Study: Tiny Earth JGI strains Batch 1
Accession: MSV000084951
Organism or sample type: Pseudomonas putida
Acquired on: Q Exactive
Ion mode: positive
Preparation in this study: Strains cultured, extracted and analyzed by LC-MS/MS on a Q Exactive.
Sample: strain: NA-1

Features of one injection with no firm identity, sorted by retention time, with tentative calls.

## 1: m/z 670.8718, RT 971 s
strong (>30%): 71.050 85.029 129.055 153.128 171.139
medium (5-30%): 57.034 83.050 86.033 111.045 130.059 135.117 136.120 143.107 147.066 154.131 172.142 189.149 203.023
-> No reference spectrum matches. Formula: undetermined. By mass alone: 171.139 C10H19O2+, 153.128 C10H17O+, 147.066 C6H11O4+, 143.107 C8H15O2+, 135.117 C10H15+, 129.055 C6H9O3+, 111.045 C6H7O2+, 85.029 C4H5O2+, 83.050 C5H7O+.

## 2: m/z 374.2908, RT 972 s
strong (>30%): 127.112 [C8H15O+] 153.128 [C10H17O+] 187.134 [C10H19O3+]
medium (5-30%): 57.071 [C4H9+] 69.071 [C5H9+] 109.102 [C8H13+] 135.117 [C10H15+] 169.123 [C10H17O2+] 171.138 [C10H19O2+]
weak (<5%): 97.065
-> Ion formula probably C20H40NO5+. Estimated probability 0.79.

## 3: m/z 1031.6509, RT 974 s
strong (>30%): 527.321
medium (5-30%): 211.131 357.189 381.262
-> The ion is C52H96NaO18+. Some main peaks are unassigned, so the spectrum may be mixed.
